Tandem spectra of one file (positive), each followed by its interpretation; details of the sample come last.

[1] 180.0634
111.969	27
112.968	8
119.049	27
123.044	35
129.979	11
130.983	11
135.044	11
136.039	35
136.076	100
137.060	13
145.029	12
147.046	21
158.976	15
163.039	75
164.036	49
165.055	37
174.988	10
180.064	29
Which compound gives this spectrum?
No confident formula. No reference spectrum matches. Retention 0.7 min.

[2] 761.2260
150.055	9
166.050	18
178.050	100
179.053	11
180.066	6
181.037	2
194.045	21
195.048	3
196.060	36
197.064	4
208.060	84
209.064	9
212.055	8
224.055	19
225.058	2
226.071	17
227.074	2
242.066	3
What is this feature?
Small ions: 166.050 C8H8NO3+, 150.055 C8H8NO2+. No confident formula. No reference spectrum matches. Retention 2.0 min.

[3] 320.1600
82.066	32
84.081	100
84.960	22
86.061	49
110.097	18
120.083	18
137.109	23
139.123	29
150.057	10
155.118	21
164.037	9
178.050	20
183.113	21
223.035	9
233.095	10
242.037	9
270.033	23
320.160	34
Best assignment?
Small ions: 155.118 C8H15N2O+, 139.123 C8H15N2+, 110.097 C7H12N+, 86.061 C4H8NO+, 84.081 C5H10N+, 82.066 C5H8N+. Ranked ion formulas (unconfirmed): C16H22N3O4+ 0.09. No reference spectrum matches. Retention 2.1 min.

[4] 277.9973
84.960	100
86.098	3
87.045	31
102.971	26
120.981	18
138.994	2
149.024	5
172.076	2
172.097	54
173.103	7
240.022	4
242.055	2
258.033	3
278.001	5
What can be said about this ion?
Small ions: 87.045 C4H7O2+. No confident formula. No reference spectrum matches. Retention 2.2 min.

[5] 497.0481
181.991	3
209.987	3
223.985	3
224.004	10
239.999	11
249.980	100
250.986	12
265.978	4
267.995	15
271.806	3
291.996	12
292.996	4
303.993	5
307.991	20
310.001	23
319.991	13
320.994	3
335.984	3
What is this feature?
Probably not a sample metabolite as such: iron adduct ion, FeC18H21N2O11+. Retention 2.4 min.

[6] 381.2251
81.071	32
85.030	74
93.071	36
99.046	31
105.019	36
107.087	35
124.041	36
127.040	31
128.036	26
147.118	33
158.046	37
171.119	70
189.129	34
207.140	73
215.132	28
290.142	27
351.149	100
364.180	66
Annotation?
Small ions: 158.046 C7H4N5+. No confident formula. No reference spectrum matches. Retention 3.2 min.

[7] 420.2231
79.055	3
81.070	100	C6H9+
82.074	5
85.030	8
87.045	3
95.086	17	C7H11+
97.030	8
105.020	10
127.039	12	C6H7O3+
137.132	34	C10H17+
138.137	2
145.052	9
231.053	4
What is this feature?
Likely formula C19H30O9 ([M+NH4]+, ion C19H34NO9+). Another ion of the same compound would help confirm this. Retention 3.6 min.

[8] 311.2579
81.071	29	C6H9+
83.086	58	C6H11+
85.103	14
93.070	17	C7H9+
95.086	29	C7H11+
97.102	48	C7H13+
107.086	16	C8H11+
109.102	23	C8H13+
111.117	16	C8H15+
121.101	25	C9H13+
135.117	19	C10H15+
249.226	10
275.205	11
277.216	60	C18H29O2+ loss of CH6O
293.211	100
294.214	24
295.226	39
311.257	100	C19H35O3+ (precursor)
Which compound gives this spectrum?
The ion is C19H35O3+. A better scan would help confirm this. Retention 5.2 min.

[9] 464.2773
79.055	7	C6H7+
81.070	22	C6H9+
93.070	13	C7H9+
95.086	22	C7H11+
107.086	9	C8H11+
109.102	12	C8H13+
113.000	24	CH6O4P+
119.086	5	C9H11+
121.101	11	C9H13+
133.103	5
135.119	7
155.010	6	C3H8O5P+
169.026	26	C4H10O5P+
194.045	9	C9H8NO4+
261.221	8	C18H29O+
311.258	8	C19H35O3+
335.258	100
336.261	30
Identity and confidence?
Likely formula C22H39O7P ([M+NH4]+, ion C22H43NO7P+). Retention 5.2 min.
Structure candidates for C22H39O7P [M+NH4]+, most likely first: CCC=CCC=CCC=CCCCCCCCC(=O)OCC(O)COP(=O)(O)OC (in silico), p=0.16; CCC=CCC=CCC=CCCCCCCCC(=O)OC(CO)COP(=O)(O)OC (in silico), p=0.03; other, p=0.81

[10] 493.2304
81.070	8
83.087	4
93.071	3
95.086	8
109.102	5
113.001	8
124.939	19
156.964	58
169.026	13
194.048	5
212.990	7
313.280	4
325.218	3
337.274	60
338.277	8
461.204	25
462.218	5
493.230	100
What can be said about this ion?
Small ions: 109.102 C8H13+, 95.086 C7H11+, 81.070 C6H9+. No confident formula. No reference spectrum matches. Retention 5.4 min.

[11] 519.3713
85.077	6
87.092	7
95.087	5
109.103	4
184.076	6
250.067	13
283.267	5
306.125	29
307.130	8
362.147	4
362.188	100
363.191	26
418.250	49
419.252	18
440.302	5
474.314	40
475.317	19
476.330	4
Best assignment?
Precursor loses C2H7N to 474.314. Small ions: 87.092 C4H11N2+. No confident formula. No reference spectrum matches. Retention 5.8 min.

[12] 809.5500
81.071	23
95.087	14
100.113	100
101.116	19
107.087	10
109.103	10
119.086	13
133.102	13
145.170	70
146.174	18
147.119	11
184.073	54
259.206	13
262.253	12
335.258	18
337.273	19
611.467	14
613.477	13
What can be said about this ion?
Small ions: 145.170 C8H21N2+, 133.102 C10H13+, 119.086 C9H11+, 100.113 C6H14N+. No confident formula. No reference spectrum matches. Retention 6.0 min.

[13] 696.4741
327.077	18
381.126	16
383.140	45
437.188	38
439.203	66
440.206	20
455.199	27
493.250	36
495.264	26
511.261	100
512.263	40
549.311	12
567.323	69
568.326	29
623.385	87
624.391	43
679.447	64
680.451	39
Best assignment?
Ranked ion formulas (unconfirmed): C44H62N3O4+ 0.22. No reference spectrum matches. Retention 6.6 min.

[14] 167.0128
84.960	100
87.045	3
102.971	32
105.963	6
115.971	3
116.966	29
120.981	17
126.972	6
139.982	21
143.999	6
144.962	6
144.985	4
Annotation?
Likely inorganic or metal-containing ion. Retention 8.9 min.

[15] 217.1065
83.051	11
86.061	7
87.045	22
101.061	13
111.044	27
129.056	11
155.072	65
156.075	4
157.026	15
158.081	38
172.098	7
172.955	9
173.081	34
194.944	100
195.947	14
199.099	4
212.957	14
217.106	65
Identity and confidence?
Small ions: 158.081 C7H12NO3+, 111.044 C6H7O2+. No confident formula. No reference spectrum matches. Retention 9.0 min.

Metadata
Source: Zea mays
Acquired on: Q-Exactive
Sample metadata: method: Q-Exactive LC-MS/MS; health: healthy
Project: 3D-Maize I
